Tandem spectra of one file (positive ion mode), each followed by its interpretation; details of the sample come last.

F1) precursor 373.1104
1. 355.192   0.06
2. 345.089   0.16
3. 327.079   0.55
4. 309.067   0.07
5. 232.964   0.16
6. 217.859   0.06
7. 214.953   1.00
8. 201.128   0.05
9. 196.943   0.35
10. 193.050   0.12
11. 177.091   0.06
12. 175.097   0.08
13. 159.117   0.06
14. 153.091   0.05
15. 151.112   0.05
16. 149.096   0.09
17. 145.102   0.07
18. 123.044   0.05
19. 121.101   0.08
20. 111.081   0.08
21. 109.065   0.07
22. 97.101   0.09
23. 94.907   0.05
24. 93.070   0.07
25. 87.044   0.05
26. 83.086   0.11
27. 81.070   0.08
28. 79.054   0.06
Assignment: Small ions: 159.117 C12H15+, 151.112 C10H15O+, 149.096 C10H13O+, 145.102 C11H13+, 121.101 C9H13+, 111.081 C7H11O+, 109.065 C7H9O+, 97.101 C7H13+, 93.070 C7H9+, 87.044 C4H7O2+, 83.086 C6H11+, 81.070 C6H9+, 79.054 C6H7+. Observed at 3.9 min.

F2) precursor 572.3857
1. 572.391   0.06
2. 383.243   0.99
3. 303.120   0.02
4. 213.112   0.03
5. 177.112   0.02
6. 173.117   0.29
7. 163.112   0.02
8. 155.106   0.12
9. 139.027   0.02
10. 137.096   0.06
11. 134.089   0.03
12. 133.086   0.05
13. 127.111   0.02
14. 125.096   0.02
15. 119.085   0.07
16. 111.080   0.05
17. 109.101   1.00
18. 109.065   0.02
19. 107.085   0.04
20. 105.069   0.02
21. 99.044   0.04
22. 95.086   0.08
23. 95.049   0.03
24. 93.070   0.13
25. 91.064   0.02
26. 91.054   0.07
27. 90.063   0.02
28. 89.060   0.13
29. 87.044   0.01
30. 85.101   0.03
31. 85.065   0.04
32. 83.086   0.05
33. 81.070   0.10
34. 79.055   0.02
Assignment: Small ions: 173.117 C9H17O3+, 137.096 C9H13O+, 133.086 C6H13O3+, 119.085 C9H11+, 111.080 C7H11O+, 109.101 C8H13+, 95.086 C7H11+, 93.070 C7H9+, 91.054 C7H7+, 89.060 C4H9O2+, 81.070 C6H9+. Observed at 6.5 min.

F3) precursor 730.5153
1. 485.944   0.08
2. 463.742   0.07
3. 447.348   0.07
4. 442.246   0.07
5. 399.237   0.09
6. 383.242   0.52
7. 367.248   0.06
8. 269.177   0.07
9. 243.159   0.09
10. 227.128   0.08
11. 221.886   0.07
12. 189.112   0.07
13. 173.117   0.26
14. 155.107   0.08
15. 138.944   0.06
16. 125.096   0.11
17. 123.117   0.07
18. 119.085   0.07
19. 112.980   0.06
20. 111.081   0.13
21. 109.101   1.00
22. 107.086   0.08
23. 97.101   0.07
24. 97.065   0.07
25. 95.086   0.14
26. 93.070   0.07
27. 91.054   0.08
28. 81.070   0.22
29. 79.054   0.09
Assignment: Formula candidates: C45H68N3O5+ 0.09. Small ions: 173.117 C9H17O3+, 155.107 C9H15O2+, 123.117 C9H15+, 119.085 C9H11+, 111.081 C7H11O+, 109.101 C8H13+, 107.086 C8H11+, 97.101 C7H13+, 97.065 C6H9O+, 95.086 C7H11+, 93.070 C7H9+, 91.054 C7H7+, 81.070 C6H9+, 79.054 C6H7+. Observed at 8.3 min.

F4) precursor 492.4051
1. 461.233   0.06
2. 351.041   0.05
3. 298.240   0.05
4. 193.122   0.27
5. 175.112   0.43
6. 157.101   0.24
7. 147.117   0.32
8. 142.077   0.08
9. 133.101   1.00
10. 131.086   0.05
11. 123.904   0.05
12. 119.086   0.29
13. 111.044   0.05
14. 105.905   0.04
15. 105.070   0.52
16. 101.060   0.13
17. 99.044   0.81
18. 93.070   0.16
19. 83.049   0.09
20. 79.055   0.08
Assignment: Ion C30H54NO4+, likely [M+NH4]+ of C30H50O4; structure open. Observed at 8.6 min.
Fragment ions: 193.122: C12H17O2+; 175.112: C12H15O+; 157.101: C12H13+; 147.117: C11H15+; 133.101: C10H13+; 131.086: C10H11+; 119.086: C9H11+; 111.044: C6H7O2+; 105.070: C8H9+; 101.060: C5H9O2+; 99.044: C5H7O2+; 93.070: C7H9+; 83.049: C5H7O+; 79.055: C6H7+

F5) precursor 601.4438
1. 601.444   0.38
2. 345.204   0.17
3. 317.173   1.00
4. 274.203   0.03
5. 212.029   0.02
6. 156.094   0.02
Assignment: Best ion formula, uncertain: C35H62NaO6+. Observed at 8.9 min.
Fragment ions: 601.444: C35H62NaO6+ (precursor); 345.204: C19H30NaO4+; 317.173: C17H26NaO4+

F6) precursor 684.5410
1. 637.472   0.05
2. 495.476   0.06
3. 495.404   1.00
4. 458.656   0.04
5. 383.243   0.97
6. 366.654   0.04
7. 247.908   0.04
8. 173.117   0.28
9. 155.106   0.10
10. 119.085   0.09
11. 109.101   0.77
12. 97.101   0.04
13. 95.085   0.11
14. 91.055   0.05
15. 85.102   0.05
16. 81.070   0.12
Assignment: Best ion formula, uncertain: C39H74NO8+. Observed at 8.9 min.
Fragment ions: 495.476: C32H63O3+; 495.404: C30H55O5+; 383.243: C21H35O6+; 173.117: C9H17O3+; 155.106: C9H15O2+; 119.085: C9H11+; 109.101: C8H13+; 97.101: C7H13+; 95.085: C7H11+; 91.055: C7H7+; 85.102: C6H13+; 81.070: C6H9+

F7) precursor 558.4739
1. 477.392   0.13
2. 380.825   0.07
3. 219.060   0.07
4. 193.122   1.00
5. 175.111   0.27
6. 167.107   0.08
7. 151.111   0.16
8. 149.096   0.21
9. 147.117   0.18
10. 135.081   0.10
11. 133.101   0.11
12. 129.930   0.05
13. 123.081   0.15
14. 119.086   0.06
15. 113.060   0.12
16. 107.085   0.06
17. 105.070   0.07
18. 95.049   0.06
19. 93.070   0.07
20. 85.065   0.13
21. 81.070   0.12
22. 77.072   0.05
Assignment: Formula candidates: C32H64NO6+ 0.84. The first would be C32H60O6 as [M+NH4]+. Under C32H64NO6+: peaks explained: 477.392 C30H53O4+, 193.122 C12H17O2+, 175.111 C12H15O+, 167.107 C10H15O2+, 151.111 C10H15O+, 149.096 C10H13O+, 147.117 C11H15+, 135.081 C9H11O+, 133.101 C10H13+, 123.081 C8H11O+, 119.086 C9H11+, 113.060 C6H9O2+, 107.085 C8H11+, 105.070 C8H9+, 95.049 C6H7O+, 93.070 C7H9+, 85.065 C5H9O+, 81.070 C6H9+. Observed at 9.0 min.

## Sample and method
Study organism: Homo sapiens
Acquired on: Q Exactive
Study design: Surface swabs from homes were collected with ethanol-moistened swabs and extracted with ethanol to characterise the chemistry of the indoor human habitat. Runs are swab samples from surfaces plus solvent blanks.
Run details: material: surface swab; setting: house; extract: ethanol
Dataset: Homechem LCMS data
Repository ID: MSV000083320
